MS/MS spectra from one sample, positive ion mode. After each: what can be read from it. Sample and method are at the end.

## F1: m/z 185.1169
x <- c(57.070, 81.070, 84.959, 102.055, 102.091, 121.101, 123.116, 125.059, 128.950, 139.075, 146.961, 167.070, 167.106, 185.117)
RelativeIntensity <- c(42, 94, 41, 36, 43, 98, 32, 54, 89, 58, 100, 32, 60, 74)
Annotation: Ion C10H17O3+, likely [M+H]+ of C10H16O3; structure open. Retention 0.3 min.
Annotated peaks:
  185.117 = C10H17O3+ (precursor)
  167.106 = C10H15O2+
  139.075 = C8H11O2+
  125.059 = C7H9O2+
  123.116 = C9H15+
  121.101 = C9H13+
  81.070 = C6H9+
  57.070 = C4H9+

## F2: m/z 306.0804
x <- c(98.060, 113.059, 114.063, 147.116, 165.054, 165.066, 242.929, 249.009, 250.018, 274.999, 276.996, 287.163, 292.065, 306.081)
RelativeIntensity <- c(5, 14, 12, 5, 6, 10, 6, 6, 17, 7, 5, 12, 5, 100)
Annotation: Tentative composition C10H13N5NaO5+. This scan alone may not settle the call. Retention 0.3 min.
Annotated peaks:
  306.081 = C10H13N5NaO5+ (precursor)
  292.065 = C9H11N5NaO5+
  250.018 = C6H5N5NaO5+
  165.066 = C8H9N2O2+
  113.059 = C6H9O2+
  98.060 = C5H8NO+

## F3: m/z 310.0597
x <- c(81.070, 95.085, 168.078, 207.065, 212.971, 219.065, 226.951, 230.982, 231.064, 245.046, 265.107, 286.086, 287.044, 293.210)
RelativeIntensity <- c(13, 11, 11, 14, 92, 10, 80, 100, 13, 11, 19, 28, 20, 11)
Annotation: Reads as inorganic or metal-containing ion. This scan alone may not settle the call. Retention 0.4 min.

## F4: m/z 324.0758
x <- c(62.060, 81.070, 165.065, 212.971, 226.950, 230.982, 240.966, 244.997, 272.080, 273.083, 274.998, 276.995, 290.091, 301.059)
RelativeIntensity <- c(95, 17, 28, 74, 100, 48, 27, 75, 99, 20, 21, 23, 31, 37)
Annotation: Reads as metal adduct ion. Retention 0.4 min.

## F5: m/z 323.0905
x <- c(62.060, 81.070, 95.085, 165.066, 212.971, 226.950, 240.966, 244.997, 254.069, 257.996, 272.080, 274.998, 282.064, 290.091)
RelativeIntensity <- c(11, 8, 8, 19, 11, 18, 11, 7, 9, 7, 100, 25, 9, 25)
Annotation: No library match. No formula scored well. Fragments with one fitting formula: 95.085 C7H11+, 81.070 C6H9+, 62.060 C2H8NO+. Retention 0.5 min.

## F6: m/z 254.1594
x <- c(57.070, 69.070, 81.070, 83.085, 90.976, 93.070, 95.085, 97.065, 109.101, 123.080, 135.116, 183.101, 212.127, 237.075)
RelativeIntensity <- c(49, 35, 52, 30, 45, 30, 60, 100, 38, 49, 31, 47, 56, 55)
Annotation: Tentative composition C10H24NO6+. The call may need more than this one scan. Retention 0.5 min.
Annotated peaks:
  183.101 = C10H15O3+
  123.080 = C8H11O+
  109.101 = C8H13+
  97.065 = C6H9O+
  95.085 = C7H11+
  93.070 = C7H9+
  83.085 = C6H11+
  81.070 = C6H9+
  69.070 = C5H9+
  57.070 = C4H9+

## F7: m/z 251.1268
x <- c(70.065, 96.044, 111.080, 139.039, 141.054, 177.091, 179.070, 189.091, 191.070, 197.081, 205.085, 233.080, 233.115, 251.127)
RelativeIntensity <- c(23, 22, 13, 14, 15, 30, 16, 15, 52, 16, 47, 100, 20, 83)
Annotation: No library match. No formula scored well. Losses from the precursor: H2O to 233.115, C2H6O to 205.085. Fragments with one fitting formula: 141.054 C7H9O3+, 139.039 C7H7O3+, 111.080 C7H11O+, 70.065 C4H8N+. Retention 0.6 min.

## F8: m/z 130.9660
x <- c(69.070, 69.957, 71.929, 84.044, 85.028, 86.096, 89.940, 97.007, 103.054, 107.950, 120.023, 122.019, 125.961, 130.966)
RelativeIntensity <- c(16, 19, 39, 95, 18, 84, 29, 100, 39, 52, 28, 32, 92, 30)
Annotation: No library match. No formula scored well. Retention 0.9 min.

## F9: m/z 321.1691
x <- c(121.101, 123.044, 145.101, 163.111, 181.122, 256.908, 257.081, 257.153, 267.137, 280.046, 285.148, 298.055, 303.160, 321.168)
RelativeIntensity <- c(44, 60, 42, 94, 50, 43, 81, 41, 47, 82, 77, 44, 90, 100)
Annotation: Ion C18H25O5+, likely [M+H]+ of C18H24O5; structure open. Retention 1.0 min.
Annotated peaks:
  321.168 = C18H25O5+ (precursor)
  285.148 = C18H21O3+
  267.137 = C18H19O2+
  257.153 = C17H21O2+
  181.122 = C11H17O2+
  163.111 = C11H15O+
  145.101 = C11H13+
  123.044 = C7H7O2+
  121.101 = C9H13+

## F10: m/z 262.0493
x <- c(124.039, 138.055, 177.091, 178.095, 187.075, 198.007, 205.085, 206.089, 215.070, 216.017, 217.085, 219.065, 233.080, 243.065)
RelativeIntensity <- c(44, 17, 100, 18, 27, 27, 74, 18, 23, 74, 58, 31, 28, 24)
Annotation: Reads as calcium adduct ion (CaC7H15N4O2Cl+). Retention 1.5 min.

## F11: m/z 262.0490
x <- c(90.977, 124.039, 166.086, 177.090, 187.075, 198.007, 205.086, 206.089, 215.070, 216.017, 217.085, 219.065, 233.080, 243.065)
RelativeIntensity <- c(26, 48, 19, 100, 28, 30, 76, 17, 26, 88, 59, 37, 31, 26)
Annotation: Reads as calcium adduct ion (CaC7H15N4O2Cl+). Retention 2.5 min.

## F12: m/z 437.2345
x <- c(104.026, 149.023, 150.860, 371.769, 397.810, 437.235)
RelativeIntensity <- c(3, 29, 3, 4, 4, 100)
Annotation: Likely Nonaethylene glycol, OCCOCCOCCOCCOCCOCCOCCOCCOCCO (C18H38O10, [M+Na]+). Class: Organooxygen compounds. This ion alone may not settle the call. Retention 2.9 min.
Annotated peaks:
  437.235 = C18H38NaO10+ (precursor)
  149.023 = C8H5O3+
  104.026 = C7H4O+•

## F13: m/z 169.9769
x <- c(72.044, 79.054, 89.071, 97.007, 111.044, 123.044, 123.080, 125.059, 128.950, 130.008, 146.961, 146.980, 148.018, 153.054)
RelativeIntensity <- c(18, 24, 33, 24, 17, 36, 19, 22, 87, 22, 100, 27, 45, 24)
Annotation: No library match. No formula scored well. Retention 2.9 min.

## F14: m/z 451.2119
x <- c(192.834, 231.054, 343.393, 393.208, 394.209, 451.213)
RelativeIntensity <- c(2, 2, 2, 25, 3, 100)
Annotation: Tentative composition C28H27N4O2+. Retention 2.9 min.

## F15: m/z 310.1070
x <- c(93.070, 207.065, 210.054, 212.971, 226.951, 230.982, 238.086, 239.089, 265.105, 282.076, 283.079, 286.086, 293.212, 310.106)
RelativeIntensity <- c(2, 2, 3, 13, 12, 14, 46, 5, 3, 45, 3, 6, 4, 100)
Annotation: Ion C18H16NO4+, likely [M+H]+ of C18H15NO4; structure open. This scan alone may not settle the call. Retention 3.0 min.
Annotated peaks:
  310.106 = C18H16NO4+ (precursor)
  282.076 = C16H12NO4+
  238.086 = C15H12NO2+
  210.054 = C13H8NO2+
  207.065 = C11H11O4+
Candidates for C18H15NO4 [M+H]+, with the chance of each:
  ethyl 4-(1,3-dioxo-4H-isoquinolin-2-yl)benzoate, CCOC(=O)c1ccc(N2C(=O)Cc3ccccc3C2=O)cc1: 0.35
  ethyl 2-(4-hydroxyphenyl)-4-oxoquinoline-1-carboxylate, CCOC(=O)n1c(-c2ccc(O)cc2)cc(=O)c2ccccc21: 0.04
  none of these: 0.61

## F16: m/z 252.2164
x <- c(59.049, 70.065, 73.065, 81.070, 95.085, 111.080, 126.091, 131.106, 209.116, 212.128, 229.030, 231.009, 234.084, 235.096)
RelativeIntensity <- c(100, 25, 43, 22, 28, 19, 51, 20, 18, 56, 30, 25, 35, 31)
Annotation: Tentative composition C12H30NO4+. Retention 3.1 min.
Annotated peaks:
  131.106 = C7H15O2+
  111.080 = C7H11O+
  95.085 = C7H11+
  81.070 = C6H9+
  73.065 = C4H9O+
  59.049 = C3H7O+

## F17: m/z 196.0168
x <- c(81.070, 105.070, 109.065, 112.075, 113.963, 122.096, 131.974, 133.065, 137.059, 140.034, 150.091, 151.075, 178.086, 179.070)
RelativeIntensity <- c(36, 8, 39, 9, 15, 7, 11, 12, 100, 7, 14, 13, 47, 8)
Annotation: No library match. No formula scored well. Retention 3.4 min.

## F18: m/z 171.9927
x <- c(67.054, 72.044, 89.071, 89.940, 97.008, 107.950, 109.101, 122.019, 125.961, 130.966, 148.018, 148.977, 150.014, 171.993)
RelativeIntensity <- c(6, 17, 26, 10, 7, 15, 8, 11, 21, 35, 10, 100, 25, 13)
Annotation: Reads as inorganic or metal-containing ion. Retention 3.4 min.

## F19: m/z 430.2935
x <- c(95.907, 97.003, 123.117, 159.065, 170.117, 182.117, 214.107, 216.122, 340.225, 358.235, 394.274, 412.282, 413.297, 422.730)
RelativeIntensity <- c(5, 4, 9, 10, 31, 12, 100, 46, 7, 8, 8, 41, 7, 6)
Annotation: [M+H]+ of C26H39NO4; best candidate, uncertain: CCC(C)c1c(O)c(C(=O)C2C3C(C)CC(C)CC3C=CC2C2(C)OC2C)c(O)n1C. Retention 3.4 min.
Annotated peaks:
  394.274 = C26H36NO2+
  216.122 = C10H18NO4+
  214.107 = C10H16NO4+
  182.117 = C10H16NO2+
  170.117 = C9H16NO2+
  159.065 = C7H11O4+
  123.117 = C9H15+
Candidates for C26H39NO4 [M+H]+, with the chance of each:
  CCC(C)c1c(O)c(C(=O)C2C3C(C)CC(C)CC3C=CC2C2(C)OC2C)c(O)n1C: 0.55
  CC(C)CC1C(=O)C(=C(O)C2C3C(C)CC(C)CC3C=CC2C2(C)OC2C)C(=O)N1C: 0.09
  CC1=CC2CC(C)CC(C)C2C(C(=O)C2=C(O)C(C(C)C)N(C)C2=O)C1C1(C)OC1C: 0.05
  Trichobotrysin A, CCC(C)C1C(=O)C(=C(O)C2C3C(C)CCCC3C=C(C)C2C2(C)OC2C)C(=O)N1C: 0.04
  none of these: 0.27

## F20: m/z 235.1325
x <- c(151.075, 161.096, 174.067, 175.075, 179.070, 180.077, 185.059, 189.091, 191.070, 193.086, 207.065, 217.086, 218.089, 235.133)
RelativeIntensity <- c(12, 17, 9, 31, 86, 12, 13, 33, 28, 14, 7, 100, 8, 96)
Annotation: Ion formula C14H19O3+; adduct and structure open. Retention 3.5 min.
Annotated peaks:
  235.133 = C14H19O3+ (precursor)
  193.086 = C11H13O3+
  191.070 = C11H11O3+
  189.091 = C12H13O2+
  179.070 = C10H11O3+
  175.075 = C11H11O2+
  161.096 = C11H13O+
  151.075 = C9H11O2+
Candidates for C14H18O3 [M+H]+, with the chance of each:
  Stiripentol, CC(C)(C)C(O)C=Cc1ccc2c(c1)OCO2: 0.10
  none of these: 0.90

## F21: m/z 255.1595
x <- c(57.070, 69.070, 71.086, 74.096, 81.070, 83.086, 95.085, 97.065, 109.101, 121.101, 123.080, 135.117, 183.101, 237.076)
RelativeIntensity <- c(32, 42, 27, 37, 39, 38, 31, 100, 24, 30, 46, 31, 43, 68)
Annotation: Ion C14H23O4+, likely [M+H]+ of C14H22O4; structure open. This scan alone may not settle the call. Retention 3.6 min.
Annotated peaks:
  183.101 = C10H15O3+
  135.117 = C10H15+
  123.080 = C8H11O+
  121.101 = C9H13+
  109.101 = C8H13+
  97.065 = C6H9O+
  95.085 = C7H11+
  83.086 = C6H11+
  81.070 = C6H9+
  71.086 = C5H11+
  69.070 = C5H9+
  57.070 = C4H9+

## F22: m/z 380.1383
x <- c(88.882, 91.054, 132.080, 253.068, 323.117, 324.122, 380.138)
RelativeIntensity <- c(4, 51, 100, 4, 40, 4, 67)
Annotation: Likely Benzomalvin B, CN1C(=O)c2ccccc2-n2c(nc3ccccc3c2=O)C1=Cc1ccccc1 (C24H17N3O2, [M+H]+). Class: Pyrimidodiazepines. Retention 3.6 min.
Annotated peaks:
  380.138 = C24H18N3O2+ (precursor)
  323.117 = C22H15N2O+
  132.080 = C9H10N+
  91.054 = C7H7+ benzyl/tropylium
Candidates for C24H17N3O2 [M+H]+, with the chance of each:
  Benzomalvin B, CN1C(=O)c2ccccc2-n2c(nc3ccccc3c2=O)C1=Cc1ccccc1: 0.72
  none of these: 0.28

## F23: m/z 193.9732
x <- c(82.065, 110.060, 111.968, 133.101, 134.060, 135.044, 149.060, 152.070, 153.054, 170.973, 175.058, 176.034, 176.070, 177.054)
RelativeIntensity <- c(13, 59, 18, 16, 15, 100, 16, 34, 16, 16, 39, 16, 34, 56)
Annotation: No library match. No formula scored well. Retention 3.7 min.

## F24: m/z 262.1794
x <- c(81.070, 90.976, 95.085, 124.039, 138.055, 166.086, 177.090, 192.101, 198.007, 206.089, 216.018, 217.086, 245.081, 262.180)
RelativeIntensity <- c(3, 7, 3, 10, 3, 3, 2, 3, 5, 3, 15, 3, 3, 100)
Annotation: Tentative composition C16H24NO2+. This scan alone may not settle the call. Retention 3.7 min.

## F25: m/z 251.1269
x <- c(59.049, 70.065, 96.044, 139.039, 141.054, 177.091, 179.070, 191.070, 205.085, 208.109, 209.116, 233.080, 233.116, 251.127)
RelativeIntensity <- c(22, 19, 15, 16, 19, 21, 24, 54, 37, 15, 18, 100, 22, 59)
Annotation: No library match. No formula scored well. Losses from the precursor: H2O to 233.116, C2H2O to 209.116, C2H6O to 205.085. Fragments with one fitting formula: 141.054 C7H9O3+, 139.039 C7H7O3+, 70.065 C4H8N+, 59.049 C3H7O+. Retention 3.8 min.

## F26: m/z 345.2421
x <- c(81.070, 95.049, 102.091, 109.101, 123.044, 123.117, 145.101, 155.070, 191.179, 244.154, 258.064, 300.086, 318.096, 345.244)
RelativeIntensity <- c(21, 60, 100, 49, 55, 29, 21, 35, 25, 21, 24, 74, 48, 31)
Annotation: Ion formula C22H33O3+; adduct and structure open. Retention 3.8 min.
Annotated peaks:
  345.244 = C22H33O3+ (precursor)
  191.179 = C14H23+
  155.070 = C8H11O3+
  145.101 = C11H13+
  123.117 = C9H15+
  123.044 = C7H7O2+
  109.101 = C8H13+
  95.049 = C6H7O+
  81.070 = C6H9+

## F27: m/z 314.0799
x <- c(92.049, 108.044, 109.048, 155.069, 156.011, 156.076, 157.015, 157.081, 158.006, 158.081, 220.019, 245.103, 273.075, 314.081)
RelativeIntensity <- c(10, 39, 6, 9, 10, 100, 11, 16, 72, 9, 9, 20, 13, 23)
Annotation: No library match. No formula scored well. Fragments with one fitting formula: 156.076 C6H10N3O2+, 108.044 C6H6NO+, 92.049 C6H6N+. Retention 3.9 min.

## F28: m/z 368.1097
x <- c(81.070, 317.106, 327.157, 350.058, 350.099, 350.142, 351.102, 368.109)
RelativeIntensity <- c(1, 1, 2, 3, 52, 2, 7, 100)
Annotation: Tentative composition C18H19NNaO6+. This scan alone may not settle the call. Retention 3.9 min.
Annotated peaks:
  368.109 = C18H19NNaO6+ (precursor)
  350.099 = C18H17NNaO5+

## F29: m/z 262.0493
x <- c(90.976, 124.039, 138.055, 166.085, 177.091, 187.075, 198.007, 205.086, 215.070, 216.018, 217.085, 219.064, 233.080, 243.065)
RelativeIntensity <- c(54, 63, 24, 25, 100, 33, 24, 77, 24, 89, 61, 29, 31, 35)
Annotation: Reads as calcium adduct ion (CaC7H15N4O2Cl+). Retention 4.0 min.

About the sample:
Instrument: Q Exactive
This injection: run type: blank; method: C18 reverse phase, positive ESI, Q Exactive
Project: Chemical and Genetic Fungal Diversity
Keywords: LCMS, ALTERNARIA
Accession: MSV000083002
